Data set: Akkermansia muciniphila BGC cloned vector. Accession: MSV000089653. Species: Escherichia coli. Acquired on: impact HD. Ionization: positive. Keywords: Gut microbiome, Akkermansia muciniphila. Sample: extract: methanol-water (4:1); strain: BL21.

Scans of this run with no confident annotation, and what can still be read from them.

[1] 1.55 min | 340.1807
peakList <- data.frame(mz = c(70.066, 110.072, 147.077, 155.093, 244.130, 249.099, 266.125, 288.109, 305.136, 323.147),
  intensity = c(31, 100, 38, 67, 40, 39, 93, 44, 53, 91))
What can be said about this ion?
Small ions: 155.093 C6H11N4O+, 110.072 C5H8N3+. Formula: undetermined. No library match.

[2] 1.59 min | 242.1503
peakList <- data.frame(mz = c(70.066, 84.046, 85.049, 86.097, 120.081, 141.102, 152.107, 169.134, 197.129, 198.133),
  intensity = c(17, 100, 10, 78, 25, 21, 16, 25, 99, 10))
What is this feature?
Ion C11H20N3O3+, likely [M+H]+ of C11H19N3O3; structure open. This scan alone may not settle the call. Confidence 0.91.
Peak assignments: 197.129 C10H17N2O2+ (loss of CH3NO); 169.134 C9H17N2O+ (loss of C2H3NO2); 152.107 C9H14NO+ (loss of C2H6N2O2); 141.102 C7H13N2O+; 120.081 C8H10N+; 86.097 C5H12N+; 84.046 C4H6NO+; 70.066 C4H8N+
Chance of each structure for C11H19N3O3 [M+H]+: 0.46 CC(C)CC1NC(=O)C(CCC(N)=O)NC1=O; 0.04 3-(5-butan-2-yl-3,6-dioxopiperazin-2-yl)propanamide, CCC(C)C1NC(=O)C(CCC(N)=O)NC1=O (in silico); 0.50 none of these

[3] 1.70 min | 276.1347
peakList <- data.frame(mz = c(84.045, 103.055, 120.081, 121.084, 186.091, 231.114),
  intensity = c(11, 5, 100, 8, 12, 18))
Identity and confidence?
[M+H]+ of C14H17N3O3; a weak lead is Cyclo(S-Phe-S-Gln), NC(=O)CCC1NC(=O)C(Cc2ccccc2)NC1=O or something close to it. Likely class: Carboxylic acids and derivatives. Confidence 0.66.
Peak assignments: 231.114 C13H15N2O2+ (loss of CH3NO); 186.091 C12H12NO+ (loss of C2H6N2O2); 120.081 C8H10N+; 103.055 C8H7+; 84.045 C4H6NO+
Chance of each structure for C14H17N3O3 [M+H]+: 0.66 Cyclo(S-Phe-S-Gln), NC(=O)CCC1NC(=O)C(Cc2ccccc2)NC1=O; 0.34 none of these

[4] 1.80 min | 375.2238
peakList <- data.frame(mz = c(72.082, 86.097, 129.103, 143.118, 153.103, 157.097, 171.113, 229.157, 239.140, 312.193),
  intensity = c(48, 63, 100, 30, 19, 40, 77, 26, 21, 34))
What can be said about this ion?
Ion C16H31N4O6+, likely [M+H]+ of C16H30N4O6; structure open. Confidence 0.77.
Peak assignments: 312.193 C15H26N3O4+ (loss of CH5NO2); 239.140 C12H19N2O3+; 171.113 C8H15N2O2+; 157.097 C7H13N2O2+; 153.103 C8H13N2O+; 143.118 C7H15N2O+; 129.103 C6H13N2O+; 86.097 C5H12N+

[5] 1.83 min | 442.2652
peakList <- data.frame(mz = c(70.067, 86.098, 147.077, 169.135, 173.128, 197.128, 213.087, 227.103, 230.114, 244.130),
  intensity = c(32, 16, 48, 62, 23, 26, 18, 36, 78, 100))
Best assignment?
Small ions: 169.135 C9H17N2O+, 147.077 C5H11N2O3+. Formula: undetermined. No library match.

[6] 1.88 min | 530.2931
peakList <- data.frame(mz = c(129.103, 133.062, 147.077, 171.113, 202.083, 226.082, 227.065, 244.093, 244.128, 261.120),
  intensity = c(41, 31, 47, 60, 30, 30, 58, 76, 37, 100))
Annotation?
[M+H]+ of C22H39N7O8; a weak lead is CCC(C)C(N)C(=O)NCC(=O)NC(C(=O)NC(CC(N)=O)C(=O)NC(CCC(N)=O)C(=O)O)C(C)C or something close to it. Confidence 0.50.
Peak assignments: 261.120 C9H17N4O5+; 244.128 C8H16N6O3+•; 244.093 C9H14N3O5+; 226.082 C9H12N3O4+; 202.083 C7H12N3O4+; 171.113 C8H15N2O2+; 147.077 C5H11N2O3+; 133.062 C4H9N2O3+; 129.103 C6H13N2O+
Chance of each structure for C22H39N7O8 [M+H]+: 0.13 CCC(C)C(N)C(=O)NCC(=O)NC(C(=O)NC(CC(N)=O)C(=O)NC(CCC(N)=O)C(=O)O)C(C)C; 0.03 CC(C)CC(N)C(=O)NCC(=O)NC(C(=O)NC(CC(N)=O)C(=O)NC(CCC(N)=O)C(=O)O)C(C)C (in silico); 0.84 none of these

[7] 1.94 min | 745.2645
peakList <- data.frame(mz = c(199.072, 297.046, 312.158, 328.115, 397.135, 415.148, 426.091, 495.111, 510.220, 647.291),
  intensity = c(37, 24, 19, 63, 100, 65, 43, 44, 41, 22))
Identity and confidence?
Losses from the precursor: H3PO4 to 647.291. Formula: undetermined. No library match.

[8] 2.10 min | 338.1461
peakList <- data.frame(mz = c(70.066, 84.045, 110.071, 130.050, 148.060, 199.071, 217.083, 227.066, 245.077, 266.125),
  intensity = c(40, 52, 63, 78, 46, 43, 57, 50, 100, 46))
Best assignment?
Small ions: 130.050 C5H8NO3+, 110.071 C5H8N3+, 84.045 C4H6NO+, 70.066 C4H8N+. Tentative formulas, best first: C14H20N5O5+ 0.40. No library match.

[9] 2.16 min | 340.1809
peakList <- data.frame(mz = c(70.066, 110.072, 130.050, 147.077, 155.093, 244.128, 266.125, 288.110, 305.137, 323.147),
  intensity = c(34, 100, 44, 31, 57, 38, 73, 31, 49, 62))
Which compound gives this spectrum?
Reads as metal adduct ion. Confidence 0.62.

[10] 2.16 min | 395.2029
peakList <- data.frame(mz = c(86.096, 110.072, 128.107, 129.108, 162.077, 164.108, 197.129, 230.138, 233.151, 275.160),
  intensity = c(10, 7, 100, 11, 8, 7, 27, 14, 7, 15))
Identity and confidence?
Small ions: 164.108 C10H14NO+, 110.072 C5H8N3+, 86.096 C5H12N+. Formula: undetermined. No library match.

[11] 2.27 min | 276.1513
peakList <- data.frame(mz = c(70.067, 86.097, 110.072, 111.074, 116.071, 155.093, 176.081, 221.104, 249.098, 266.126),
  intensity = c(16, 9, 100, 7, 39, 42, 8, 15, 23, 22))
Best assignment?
Small ions: 155.093 C6H11N4O+, 110.072 C5H8N3+, 86.097 C5H12N+. Formula: undetermined. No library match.

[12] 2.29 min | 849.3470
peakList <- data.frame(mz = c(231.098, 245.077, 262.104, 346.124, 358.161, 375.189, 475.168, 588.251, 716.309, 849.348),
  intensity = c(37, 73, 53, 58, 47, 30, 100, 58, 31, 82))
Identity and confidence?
Tentative composition C33H53N8O18+. Confidence 0.67.
Peak assignments: 849.348 C33H53N8O18+ precursor; 346.124 C25H16NO+; 262.104 C9H16N3O6+; 245.077 C9H13N2O6+; 231.098 C9H15N2O5+

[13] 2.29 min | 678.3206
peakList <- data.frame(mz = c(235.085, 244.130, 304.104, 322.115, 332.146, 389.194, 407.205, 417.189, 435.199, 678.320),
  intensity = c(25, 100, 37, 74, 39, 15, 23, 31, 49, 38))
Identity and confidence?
Tentative composition C29H44N9O10+. Confidence 0.61.
Peak assignments: 678.320 C29H44N9O10+ precursor; 244.130 C10H18N3O4+; 235.085 C12H13NO4+•

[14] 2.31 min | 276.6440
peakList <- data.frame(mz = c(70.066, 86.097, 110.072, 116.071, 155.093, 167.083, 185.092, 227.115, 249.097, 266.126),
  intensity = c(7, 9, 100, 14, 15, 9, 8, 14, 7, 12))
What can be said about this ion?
Formula: undetermined. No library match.

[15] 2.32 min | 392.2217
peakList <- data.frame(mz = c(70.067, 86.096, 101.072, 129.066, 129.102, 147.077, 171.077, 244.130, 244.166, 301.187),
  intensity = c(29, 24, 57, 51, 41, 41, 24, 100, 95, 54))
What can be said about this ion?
Small ions: 171.077 C7H11N2O3+, 147.077 C5H11N2O3+, 129.066 C5H9N2O2+, 101.072 C4H9N2O+, 86.096 C5H12N+. Tentative formulas, best first: C17H34N3O5S+ 0.10. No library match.
